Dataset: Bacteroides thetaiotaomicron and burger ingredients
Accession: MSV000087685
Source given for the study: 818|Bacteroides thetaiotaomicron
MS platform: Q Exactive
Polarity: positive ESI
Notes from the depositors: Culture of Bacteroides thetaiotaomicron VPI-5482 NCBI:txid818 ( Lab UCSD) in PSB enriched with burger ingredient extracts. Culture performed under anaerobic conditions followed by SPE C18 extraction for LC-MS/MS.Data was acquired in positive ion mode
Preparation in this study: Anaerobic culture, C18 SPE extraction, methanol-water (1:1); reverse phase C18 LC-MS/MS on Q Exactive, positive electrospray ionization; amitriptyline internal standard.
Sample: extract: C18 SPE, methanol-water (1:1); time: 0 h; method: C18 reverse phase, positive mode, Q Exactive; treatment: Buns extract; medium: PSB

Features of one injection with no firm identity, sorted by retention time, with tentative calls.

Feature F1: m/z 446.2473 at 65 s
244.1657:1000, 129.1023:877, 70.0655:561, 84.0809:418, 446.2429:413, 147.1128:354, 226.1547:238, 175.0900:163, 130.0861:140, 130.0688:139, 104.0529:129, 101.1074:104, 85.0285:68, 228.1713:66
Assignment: Candidate ion formulas, none certain: C24H36N3O3S+, score 0.53. If right, neutral C24H35N3O3S, [M+H]+. Under C24H36N3O3S+: assigned ions: 244.1657 C11H22N3O3+, 228.1713 C11H22N3O2+, 226.1547 C11H20N3O2+, 175.0900 C7H15N2OS+, 147.1128 C6H15N2O2+, 130.0861 C6H12NO2+, 130.0688 C6H12NS+, 129.1023 C6H13N2O+, 104.0529 C4H10NS+, 101.1074 C5H13N2+, 85.0285 C4H5O2+, 84.0809 C5H10N+, 70.0655 C4H8N+.

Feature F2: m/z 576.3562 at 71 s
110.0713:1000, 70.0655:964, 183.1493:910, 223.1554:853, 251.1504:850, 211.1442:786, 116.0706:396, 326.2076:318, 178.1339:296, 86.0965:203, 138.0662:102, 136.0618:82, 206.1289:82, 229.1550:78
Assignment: Fragments with one fitting formula: 138.0662 C6H8N3O+, 136.0618 C5H6N5+, 116.0706 C5H10NO2+, 110.0713 C5H8N3+, 86.0965 C5H12N+, 70.0655 C4H8N+. Commonly read as 110.0713 (histidine immonium), 86.0965 (leucine or isoleucine immonium), 70.0655 (proline immonium), though other structures fit.

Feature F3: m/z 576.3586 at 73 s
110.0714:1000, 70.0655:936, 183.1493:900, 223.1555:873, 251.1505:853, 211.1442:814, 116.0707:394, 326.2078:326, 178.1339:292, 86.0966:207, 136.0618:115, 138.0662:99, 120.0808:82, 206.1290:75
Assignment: Best ion formula, uncertain: C25H54NO13+. The call may need more than this one scan.

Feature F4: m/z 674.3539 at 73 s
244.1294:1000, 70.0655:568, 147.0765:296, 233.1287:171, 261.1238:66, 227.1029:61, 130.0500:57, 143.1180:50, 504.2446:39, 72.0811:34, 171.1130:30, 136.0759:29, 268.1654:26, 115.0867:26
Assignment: Tentatively CC(N)C(=O)NC(C(=O)N1CCCC1C(=O)NC(Cc1ccc(O)cc1)C(=O)N1CCCC1C(=O)NC(CCC(N)=O)C(=O)O)C(C)C or a related isomer (C32H47N7O9, [M+H]+). Class: Carboxylic acids and derivatives. (p = 0.52).
Peak assignments: 70.0655: C4H8N+; 130.0500: C5H8NO3+; 143.1180: C7H15N2O+; 147.0765: C5H11N2O3+; 227.1029: C10H15N2O4+; 233.1287: C13H17N2O2+; 244.1294: C10H18N3O4+; 261.1238: C14H17N2O3+
Structure candidates for C32H47N7O9 [M+H]+, most likely first: CC(N)C(=O)NC(C(=O)N1CCCC1C(=O)NC(Cc1ccc(O)cc1)C(=O)N1CCCC1C(=O)NC(CCC(N)=O)C(=O)O)C(C)C 0.34; not listed 0.66

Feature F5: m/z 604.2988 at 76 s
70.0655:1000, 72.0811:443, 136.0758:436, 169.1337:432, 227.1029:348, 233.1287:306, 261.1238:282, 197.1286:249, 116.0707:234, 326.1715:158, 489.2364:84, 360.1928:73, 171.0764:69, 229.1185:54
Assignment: Tentatively beta-casochemotide-1, CC(C)C(NC(=O)C1CCCN1C(=O)C(N)Cc1ccc(O)cc1)C(=O)NC(CCC(=O)O)C(=O)N1CCCC1C(=O)O or a related isomer (C29H41N5O9, [M+H]+). Class: Polypeptides. (p = 0.53).
Peak assignments: 70.0655: C4H8N+; 72.0811: C4H10N+; 116.0707: C5H10NO2+; 136.0758: C8H10NO+; 169.1337: C9H17N2O+; 171.0764: C7H11N2O3+; 197.1286: C10H17N2O2+; 227.1029: C10H15N2O4+; 229.1185: C10H17N2O4+; 233.1287: C13H17N2O2+; 261.1238: C14H17N2O3+; 326.1715: C15H24N3O5+; 360.1928: C19H26N3O4+
Structure candidates for C29H41N5O9 [M+H]+, most likely first: beta-casochemotide-1, CC(C)C(NC(=O)C1CCCN1C(=O)C(N)Cc1ccc(O)cc1)C(=O)NC(CCC(=O)O)C(=O)N1CCCC1C(=O)O 0.45; not listed 0.55

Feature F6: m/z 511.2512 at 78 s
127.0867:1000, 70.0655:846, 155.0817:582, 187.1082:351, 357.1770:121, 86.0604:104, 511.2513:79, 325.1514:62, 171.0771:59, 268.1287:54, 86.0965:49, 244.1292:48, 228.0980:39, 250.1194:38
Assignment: Tentatively CC(NC(=O)C1CCCN1C(=O)CNC(=O)C1CC(O)CN1C(=O)C1CCCN1C(=O)CN)C(=O)O or a related isomer (C22H34N6O8, [M+H]+). Class: Polypeptides. (p = 0.65).
Peak assignments: 70.0655: C4H8N+; 86.0604: C4H8NO+; 86.0965: C5H12N+; 127.0867: C6H11N2O+; 155.0817: C7H11N2O2+; 171.0771: C7H11N2O3+; 187.1082: C8H15N2O3+; 244.1292: C10H18N3O4+; 268.1287: C12H18N3O4+; 325.1514: C14H21N4O5+; 357.1770: C15H25N4O6+; 511.2513: precursor
Structure candidates for C22H34N6O8 [M+H]+, most likely first: CC(NC(=O)C1CCCN1C(=O)CNC(=O)C1CC(O)CN1C(=O)C1CCCN1C(=O)CN)C(=O)O 0.65; not listed 0.35

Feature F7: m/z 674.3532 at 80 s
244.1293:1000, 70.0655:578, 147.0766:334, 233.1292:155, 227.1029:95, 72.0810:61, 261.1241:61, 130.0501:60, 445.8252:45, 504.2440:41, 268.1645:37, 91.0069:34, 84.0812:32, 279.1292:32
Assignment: Tentatively CC(N)C(=O)NC(C(=O)N1CCCC1C(=O)NC(Cc1ccc(O)cc1)C(=O)N1CCCC1C(=O)NC(CCC(N)=O)C(=O)O)C(C)C or a related isomer (C32H47N7O9, [M+H]+). Class: Carboxylic acids and derivatives. (p = 0.52).
Peak assignments: 70.0655: C4H8N+; 72.0810: C4H10N+; 130.0501: C5H8NO3+; 147.0766: C5H11N2O3+; 227.1029: C10H15N2O4+; 233.1292: C13H17N2O2+; 244.1293: C10H18N3O4+; 261.1241: C14H17N2O3+
Structure candidates for C32H47N7O9 [M+H]+, most likely first: CC(N)C(=O)NC(C(=O)N1CCCC1C(=O)NC(Cc1ccc(O)cc1)C(=O)N1CCCC1C(=O)NC(CCC(N)=O)C(=O)O)C(C)C 0.34; not listed 0.66

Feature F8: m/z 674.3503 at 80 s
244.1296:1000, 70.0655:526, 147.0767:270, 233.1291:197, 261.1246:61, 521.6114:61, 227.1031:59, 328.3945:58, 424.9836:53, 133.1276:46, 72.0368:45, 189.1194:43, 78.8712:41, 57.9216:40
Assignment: Tentatively CC(N)C(=O)NC(C(=O)N1CCCC1C(=O)NC(Cc1ccc(O)cc1)C(=O)N1CCCC1C(=O)NC(CCC(N)=O)C(=O)O)C(C)C or a related isomer (C32H47N7O9, [M+H]+). Class: Carboxylic acids and derivatives. (p = 0.52).
Peak assignments: 70.0655: C4H8N+; 147.0767: C5H11N2O3+; 233.1291: C13H17N2O2+; 261.1246: C14H17N2O3+
Structure candidates for C32H47N7O9 [M+H]+, most likely first: CC(N)C(=O)NC(C(=O)N1CCCC1C(=O)NC(Cc1ccc(O)cc1)C(=O)N1CCCC1C(=O)NC(CCC(N)=O)C(=O)O)C(C)C 0.33; not listed 0.67

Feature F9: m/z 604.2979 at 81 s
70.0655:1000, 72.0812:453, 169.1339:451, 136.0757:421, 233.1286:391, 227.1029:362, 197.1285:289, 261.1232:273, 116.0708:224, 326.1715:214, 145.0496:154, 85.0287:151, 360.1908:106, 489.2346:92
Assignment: Tentatively beta-casochemotide-1, CC(C)C(NC(=O)C1CCCN1C(=O)C(N)Cc1ccc(O)cc1)C(=O)NC(CCC(=O)O)C(=O)N1CCCC1C(=O)O or a related isomer (C29H41N5O9, [M+H]+). Class: Polypeptides. (p = 0.53).
Peak assignments: 70.0655: C4H8N+; 72.0812: C4H10N+; 85.0287: C4H5O2+; 116.0708: C5H10NO2+; 136.0757: C8H10NO+; 145.0496: C6H9O4+; 169.1339: C9H17N2O+; 197.1285: C10H17N2O2+; 227.1029: C10H15N2O4+; 233.1286: C13H17N2O2+; 261.1232: C14H17N2O3+; 326.1715: C15H24N3O5+; 360.1908: C19H26N3O4+; 489.2346: C24H33N4O7+
Structure candidates for C29H41N5O9 [M+H]+, most likely first: beta-casochemotide-1, CC(C)C(NC(=O)C1CCCN1C(=O)C(N)Cc1ccc(O)cc1)C(=O)NC(CCC(=O)O)C(=O)N1CCCC1C(=O)O 0.44; not listed 0.56

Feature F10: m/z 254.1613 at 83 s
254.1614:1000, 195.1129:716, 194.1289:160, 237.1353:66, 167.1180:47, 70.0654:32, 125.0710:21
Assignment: Tentatively Verpacamide A, NC(N)=NCCCC1NC(=O)C2CCCN2C1=O or a related isomer (C11H19N5O2, [M+H]+). Class: Carboxylic acids and derivatives. (p = 0.60).
Peak assignments: 70.0654: C4H8N+; 167.1180: C9H15N2O+ loss of C2H5N3O; 194.1289: C10H16N3O+ loss of CH4N2O; 195.1129: C10H15N2O2+ loss of CH5N3; 237.1353: C11H17N4O2+ loss of NH3; 254.1614: precursor
Structure candidates for C11H19N5O2 [M+H]+, most likely first: Verpacamide A, NC(N)=NCCCC1NC(=O)C2CCCN2C1=O 0.60; not listed 0.40

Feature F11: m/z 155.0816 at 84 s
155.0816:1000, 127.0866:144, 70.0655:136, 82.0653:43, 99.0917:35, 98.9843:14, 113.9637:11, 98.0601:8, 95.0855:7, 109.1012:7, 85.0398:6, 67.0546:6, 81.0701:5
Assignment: [M+H]+ of C7H10N2O2; probably Cyclo-prolylglycine, O=C1NCC(=O)N2CCCC12 or a near isomer. Class: Carboxylic acids and derivatives. (p = 0.83).
Peak assignments: 70.0655: C4H8N+ loss of C3H3NO2; 82.0653: C5H8N+ loss of C2H3NO2; 85.0398: C3H5N2O+ loss of C4H6O; 98.0601: C5H8NO+ loss of C2H3NO; 99.0917: C5H11N2+ loss of C2O2; 127.0866: C6H11N2O+ loss of CO; 155.0816: precursor
Structure candidates for C7H10N2O2 [M+H]+, most likely first: Cyclo-prolylglycine, O=C1NCC(=O)N2CCCC12 0.83; not listed 0.17

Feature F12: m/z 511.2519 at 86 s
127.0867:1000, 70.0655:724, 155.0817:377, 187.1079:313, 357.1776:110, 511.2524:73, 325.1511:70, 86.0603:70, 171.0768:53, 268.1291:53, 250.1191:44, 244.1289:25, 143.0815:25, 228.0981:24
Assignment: Tentatively CC(NC(=O)C1CCCN1C(=O)CNC(=O)C1CC(O)CN1C(=O)C1CCCN1C(=O)CN)C(=O)O or a related isomer (C22H34N6O8, [M+H]+). Class: Polypeptides. (p = 0.65).
Peak assignments: 70.0655: C4H8N+; 86.0603: C4H8NO+; 127.0867: C6H11N2O+; 155.0817: C7H11N2O2+; 171.0768: C7H11N2O3+; 187.1079: C8H15N2O3+; 250.1191: C12H16N3O3+; 268.1291: C12H18N3O4+; 325.1511: C14H21N4O5+; 357.1776: C15H25N4O6+; 511.2524: precursor
Structure candidates for C22H34N6O8 [M+H]+, most likely first: CC(NC(=O)C1CCCN1C(=O)CNC(=O)C1CC(O)CN1C(=O)C1CCCN1C(=O)CN)C(=O)O 0.65; not listed 0.35

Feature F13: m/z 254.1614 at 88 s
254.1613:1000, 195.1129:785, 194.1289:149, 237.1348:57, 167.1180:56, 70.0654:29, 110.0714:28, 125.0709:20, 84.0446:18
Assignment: Tentatively Verpacamide A, NC(N)=NCCCC1NC(=O)C2CCCN2C1=O or a related isomer (C11H19N5O2, [M+H]+). Class: Carboxylic acids and derivatives. (p = 0.60).
Peak assignments: 167.1180: C9H15N2O+ loss of C2H5N3O; 194.1289: C10H16N3O+ loss of CH4N2O; 195.1129: C10H15N2O2+ loss of CH5N3; 237.1348: C11H17N4O2+ loss of NH3; 254.1613: precursor
Structure candidates for C11H19N5O2 [M+H]+, most likely first: Verpacamide A, NC(N)=NCCCC1NC(=O)C2CCCN2C1=O 0.60; not listed 0.40

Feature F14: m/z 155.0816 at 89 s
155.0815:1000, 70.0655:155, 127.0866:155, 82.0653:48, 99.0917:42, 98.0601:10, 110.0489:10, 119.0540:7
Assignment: [M+H]+ of C7H10N2O2; probably Cyclo-prolylglycine, O=C1NCC(=O)N2CCCC12 or a near isomer. Class: Carboxylic acids and derivatives. (p = 0.83).
Peak assignments: 70.0655: C4H8N+ loss of C3H3NO2; 82.0653: C5H8N+ loss of C2H3NO2; 98.0601: C5H8NO+ loss of C2H3NO; 99.0917: C5H11N2+ loss of C2O2; 127.0866: C6H11N2O+ loss of CO; 155.0815: precursor
Structure candidates for C7H10N2O2 [M+H]+, most likely first: Cyclo-prolylglycine, O=C1NCC(=O)N2CCCC12 0.83; not listed 0.17

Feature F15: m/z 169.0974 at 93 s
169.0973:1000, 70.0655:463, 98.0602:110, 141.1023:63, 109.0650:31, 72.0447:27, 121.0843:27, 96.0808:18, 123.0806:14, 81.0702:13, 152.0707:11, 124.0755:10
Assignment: [M+H]+ of C8H12N2O2, probably Cyclo(-Ala-Pro), CC1N=C(O)C2CCCN2C1=O. Class: Carboxylic acids and derivatives. (p = 0.71).
Peak assignments: 70.0655: C4H8N+ pyrrolinium (proline/pyrrolidine immonium); 72.0447: C3H6NO+ loss of C5H7NO; 98.0602: C5H8NO+ loss of C3H5NO; 109.0650: C7H9O+ loss of CH4N2O; 141.1023: C7H13N2O+ loss of CO; 169.0973: precursor
Structure candidates for C8H12N2O2 [M+H]+, most likely first: Cyclo(-Ala-Pro), CC1N=C(O)C2CCCN2C1=O 0.71; not listed 0.29

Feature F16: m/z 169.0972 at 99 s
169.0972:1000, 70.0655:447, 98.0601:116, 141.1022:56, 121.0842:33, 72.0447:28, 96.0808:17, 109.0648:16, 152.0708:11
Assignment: [M+H]+ of C8H12N2O2, probably Cyclo(-Ala-Pro), CC1N=C(O)C2CCCN2C1=O. Class: Carboxylic acids and derivatives. (p = 0.71).
Peak assignments: 70.0655: C4H8N+ pyrrolinium (proline/pyrrolidine immonium); 72.0447: C3H6NO+ loss of C5H7NO; 98.0601: C5H8NO+ loss of C3H5NO; 141.1022: C7H13N2O+ loss of CO; 169.0972: precursor
Structure candidates for C8H12N2O2 [M+H]+, most likely first: Cyclo(-Ala-Pro), CC1N=C(O)C2CCCN2C1=O 0.71; not listed 0.29

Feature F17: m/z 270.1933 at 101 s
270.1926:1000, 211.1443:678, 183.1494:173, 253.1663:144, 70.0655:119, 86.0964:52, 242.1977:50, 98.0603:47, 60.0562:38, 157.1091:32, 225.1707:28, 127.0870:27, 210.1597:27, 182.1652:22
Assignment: Tentatively cyclo(L-Leu-Arg), CC(C)CC1NC(=O)C(CCCNC(=N)N)NC1=O or a related isomer (C12H23N5O2, [M+H]+). Class: Carboxylic acids and derivatives. (p = 0.50).
Peak assignments: 70.0655: C4H8N+; 86.0964: C5H12N+; 98.0603: C5H8NO+; 127.0870: C6H11N2O+; 157.1091: C6H13N4O+; 183.1494: C10H19N2O+ loss of C2H5N3O; 211.1443: C11H19N2O2+ loss of CH5N3; 225.1707: C11H21N4O+ loss of CH3NO; 242.1977: C11H24N5O+ loss of CO; 253.1663: C12H21N4O2+ loss of NH3; 270.1926: precursor
Structure candidates for C12H23N5O2 [M+H]+, most likely first: cyclo(L-Leu-Arg), CC(C)CC1NC(=O)C(CCCNC(=N)N)NC1=O 0.36; CCC(C)C1NC(=O)C(CCCNC(=N)N)NC1=O (in silico) 0.08; not listed 0.56

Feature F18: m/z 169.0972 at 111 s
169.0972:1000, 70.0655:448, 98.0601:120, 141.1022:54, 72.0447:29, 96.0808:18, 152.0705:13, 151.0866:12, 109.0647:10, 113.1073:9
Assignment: [M+H]+ of C8H12N2O2, probably Cyclo(-Ala-Pro), CC1N=C(O)C2CCCN2C1=O. Class: Carboxylic acids and derivatives. (p = 0.71).
Peak assignments: 70.0655: C4H8N+ pyrrolinium (proline/pyrrolidine immonium); 72.0447: C3H6NO+ loss of C5H7NO; 96.0808: C6H10N+ loss of C2H3NO2; 98.0601: C5H8NO+ loss of C3H5NO; 141.1022: C7H13N2O+ loss of CO; 169.0972: precursor
Structure candidates for C8H12N2O2 [M+H]+, most likely first: Cyclo(-Ala-Pro), CC1N=C(O)C2CCCN2C1=O 0.71; not listed 0.29

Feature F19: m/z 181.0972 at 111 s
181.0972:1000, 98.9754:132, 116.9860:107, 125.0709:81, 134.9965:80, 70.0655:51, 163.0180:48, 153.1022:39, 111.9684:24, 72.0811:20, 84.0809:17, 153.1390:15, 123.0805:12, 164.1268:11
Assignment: Ion formula C9H13N2O2+; adduct and structure open. This scan alone may not settle the call.

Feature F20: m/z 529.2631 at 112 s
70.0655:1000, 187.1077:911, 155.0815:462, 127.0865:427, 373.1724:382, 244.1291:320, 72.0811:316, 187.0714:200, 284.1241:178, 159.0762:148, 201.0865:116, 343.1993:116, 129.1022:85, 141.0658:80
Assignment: Ion C22H37N6O9+, likely [M+H]+ of C22H36N6O9; structure open. (p = 0.89).
Peak assignments: 70.0655: C4H8N+; 72.0811: C4H10N+; 127.0865: C6H11N2O+; 129.1022: C6H13N2O+; 141.0658: C6H9N2O2+; 155.0815: C7H11N2O2+; 159.0762: C6H11N2O3+; 187.0714: C7H11N2O4+; 187.1077: C8H15N2O3+; 201.0865: C8H13N2O4+; 244.1291: C10H18N3O4+; 284.1241: C12H18N3O5+; 373.1724: C15H25N4O7+

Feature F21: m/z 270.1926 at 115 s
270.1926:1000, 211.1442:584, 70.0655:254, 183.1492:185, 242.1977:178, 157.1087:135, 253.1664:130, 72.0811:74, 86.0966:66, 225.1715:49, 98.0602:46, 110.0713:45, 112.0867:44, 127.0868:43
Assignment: Tentatively cyclo(L-Leu-Arg), CC(C)CC1NC(=O)C(CCCNC(=N)N)NC1=O or a related isomer (C12H23N5O2, [M+H]+). Class: Carboxylic acids and derivatives. (p = 0.56).
Peak assignments: 70.0655: C4H8N+; 72.0811: C4H10N+; 86.0966: C5H12N+; 98.0602: C5H8NO+; 110.0713: C5H8N3+; 112.0867: C5H10N3+; 127.0868: C6H11N2O+; 157.1087: C6H13N4O+; 183.1492: C10H19N2O+ loss of C2H5N3O; 211.1442: C11H19N2O2+ loss of CH5N3; 225.1715: C11H21N4O+ loss of CH3NO; 242.1977: C11H24N5O+ loss of CO; 253.1664: C12H21N4O2+ loss of NH3; 270.1926: precursor
Structure candidates for C12H23N5O2 [M+H]+, most likely first: cyclo(L-Leu-Arg), CC(C)CC1NC(=O)C(CCCNC(=N)N)NC1=O 0.56; CCC(C)C1NC(=O)C(CCCNC(=N)N)NC1=O (in silico) 0.05; not listed 0.39

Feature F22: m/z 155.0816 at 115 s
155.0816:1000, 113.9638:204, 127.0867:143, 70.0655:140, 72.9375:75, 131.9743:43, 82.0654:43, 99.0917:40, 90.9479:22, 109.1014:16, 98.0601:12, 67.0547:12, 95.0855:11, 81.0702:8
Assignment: Ion formula C7H11N2O2+; adduct and structure open. Class: Carboxylic acids and derivatives. (p = 0.99).
Peak assignments: 67.0547: C5H7+ loss of C2H4N2O2; 70.0655: C4H8N+ loss of C3H3NO2; 82.0654: C5H8N+ loss of C2H3NO2; 98.0601: C5H8NO+ loss of C2H3NO; 99.0917: C5H11N2+ loss of C2O2; 127.0867: C6H11N2O+ loss of CO; 155.0816: precursor

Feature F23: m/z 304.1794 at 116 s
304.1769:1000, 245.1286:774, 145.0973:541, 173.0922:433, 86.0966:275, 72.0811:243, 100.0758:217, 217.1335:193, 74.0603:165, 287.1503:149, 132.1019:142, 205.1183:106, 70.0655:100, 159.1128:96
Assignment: Best ion formula, uncertain: C15H22N5O2+. (p = 0.74).
Peak assignments: 70.0655: C4H8N+; 72.0811: C4H10N+; 74.0603: C3H8NO+; 86.0966: C5H12N+; 100.0758: C5H10NO+; 132.1019: C6H14NO2+; 145.0973: C6H13N2O2+; 159.1128: C7H15N2O2+; 217.1335: C13H17N2O+ loss of C2H5N3O; 245.1286: C14H17N2O2+ loss of CH5N3; 287.1503: C15H19N4O2+ loss of NH3; 304.1769: precursor
Structure candidates for C15H21N5O2 [M+H]+, most likely first: N=C(N)NCCCC1NC(=O)C(Cc2ccccc2)NC1=O 0.17; not listed 0.83

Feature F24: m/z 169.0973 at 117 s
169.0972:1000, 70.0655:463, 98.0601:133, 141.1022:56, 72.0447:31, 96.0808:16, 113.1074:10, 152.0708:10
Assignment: [M+H]+ of C8H12N2O2, probably Cyclo(-Ala-Pro), CC1N=C(O)C2CCCN2C1=O. Class: Carboxylic acids and derivatives. (p = 0.71).
Peak assignments: 70.0655: C4H8N+ pyrrolinium (proline/pyrrolidine immonium); 72.0447: C3H6NO+ loss of C5H7NO; 98.0601: C5H8NO+ loss of C3H5NO; 141.1022: C7H13N2O+ loss of CO; 169.0972: precursor
Structure candidates for C8H12N2O2 [M+H]+, most likely first: Cyclo(-Ala-Pro), CC1N=C(O)C2CCCN2C1=O 0.71; not listed 0.29

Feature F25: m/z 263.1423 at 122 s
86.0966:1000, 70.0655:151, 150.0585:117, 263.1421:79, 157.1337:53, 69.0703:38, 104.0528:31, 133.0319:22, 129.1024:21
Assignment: Ion C11H23N2O3S+, likely [M+H]+ of C11H22N2O3S; structure open. Class: Carboxylic acids and derivatives. (p = 0.95).
Peak assignments: 70.0655: C4H8N+; 86.0966: C5H12N+; 150.0585: C5H12NO2S+; 157.1337: C8H17N2O+; 263.1421: precursor
Structure candidates for C11H22N2O3S [M+H]+, most likely first: Leu-met, CSCCC(NC(=O)C(N)CC(C)C)C(=O)O 0.17; H-Ile-Met-OH, CCC(C)C(N)C(=O)NC(CCSC)C(=O)O 0.07; not listed 0.76

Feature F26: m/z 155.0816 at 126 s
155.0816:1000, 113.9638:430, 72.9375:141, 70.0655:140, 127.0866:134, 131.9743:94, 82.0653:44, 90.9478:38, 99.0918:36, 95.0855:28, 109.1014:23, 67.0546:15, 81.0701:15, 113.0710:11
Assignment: Ion formula C7H11N2O2+; adduct and structure open.

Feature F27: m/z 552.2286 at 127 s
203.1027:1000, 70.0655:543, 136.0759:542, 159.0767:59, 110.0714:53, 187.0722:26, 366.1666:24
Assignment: Tentatively CC(NC(=O)C(N)CC(=O)O)C(=O)NC(Cc1ccc(O)cc1)C(=O)N1CCCC1C(=O)NC(CO)C(=O)O or a related isomer (C24H33N5O10, [M+H]+). Class: Polypeptides. (p = 0.52).
Peak assignments: 70.0655: C4H8N+; 110.0714: C5H8N3+; 136.0759: C8H10NO+; 159.0767: C6H11N2O3+; 203.1027: C8H15N2O4+
Structure candidates for C24H33N5O10 [M+H]+, most likely first: CC(NC(=O)C(N)CC(=O)O)C(=O)NC(Cc1ccc(O)cc1)C(=O)N1CCCC1C(=O)NC(CO)C(=O)O 0.24; NCC(=O)NC(CCC(=O)O)C(=O)NC(Cc1ccc(O)cc1)C(=O)N1CCCC1C(=O)NC(CO)C(=O)O (in silico) 0.03; not listed 0.73

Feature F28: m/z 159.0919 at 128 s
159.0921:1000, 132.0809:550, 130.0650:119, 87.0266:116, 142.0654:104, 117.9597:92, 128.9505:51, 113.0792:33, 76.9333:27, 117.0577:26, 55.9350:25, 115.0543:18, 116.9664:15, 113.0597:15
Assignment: Ion formula C10H11N2+; adduct and structure open. This scan alone may not settle the call. (p = 0.98).
Peak assignments: 130.0650: C9H8N+ loss of CH3N; 132.0809: C9H10N+ loss of HCN; 142.0654: C10H8N+ loss of NH3; 159.0921: precursor

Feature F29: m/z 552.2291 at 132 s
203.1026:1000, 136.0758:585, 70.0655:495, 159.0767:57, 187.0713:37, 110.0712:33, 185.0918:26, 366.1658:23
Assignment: Tentatively CC(NC(=O)C(N)CC(=O)O)C(=O)NC(Cc1ccc(O)cc1)C(=O)N1CCCC1C(=O)NC(CO)C(=O)O or a related isomer (C24H33N5O10, [M+H]+). Class: Polypeptides. (p = 0.52).
Peak assignments: 70.0655: C4H8N+; 136.0758: C8H10NO+; 159.0767: C6H11N2O3+; 203.1026: C8H15N2O4+
Structure candidates for C24H33N5O10 [M+H]+, most likely first: CC(NC(=O)C(N)CC(=O)O)C(=O)NC(Cc1ccc(O)cc1)C(=O)N1CCCC1C(=O)NC(CO)C(=O)O 0.24; NCC(=O)NC(CCC(=O)O)C(=O)NC(Cc1ccc(O)cc1)C(=O)N1CCCC1C(=O)NC(CO)C(=O)O (in silico) 0.03; not listed 0.73
